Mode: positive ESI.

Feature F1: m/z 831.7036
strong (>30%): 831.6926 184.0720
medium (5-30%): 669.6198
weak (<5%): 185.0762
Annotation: C47H96N2O7P+; most likely C47H95N2O7P as [M+H]+. No structure assigned. Observed at 6.9 min.
Peaks:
184.0720 = C5H15NO4P+
831.6926 = C47H96N2O7P+ precursor

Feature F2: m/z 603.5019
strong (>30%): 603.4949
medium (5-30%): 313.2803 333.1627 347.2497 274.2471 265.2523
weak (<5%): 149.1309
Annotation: The ion is C36H68NaO5+. This ion alone may not settle the call. Observed at 6.9 min.

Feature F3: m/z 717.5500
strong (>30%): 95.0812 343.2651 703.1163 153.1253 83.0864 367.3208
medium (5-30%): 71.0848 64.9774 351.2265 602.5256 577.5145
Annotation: The ion is C45H74NaO5+. Class: Glycerolipids. This ion alone may not settle the call. Observed at 6.9 min.
Peaks:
71.0848 = C5H11+
83.0864 = C6H11+
153.1253 = C8H18NaO+
343.2651 = C23H35O2+
367.3208 = C23H43O3+

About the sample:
Instrument: 6560 Q-TOF LC/MS
Study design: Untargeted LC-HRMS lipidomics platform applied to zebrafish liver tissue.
This injection: run type: pooled QC
Data set: Lipidomics of zebrafish liver tissues
MassIVE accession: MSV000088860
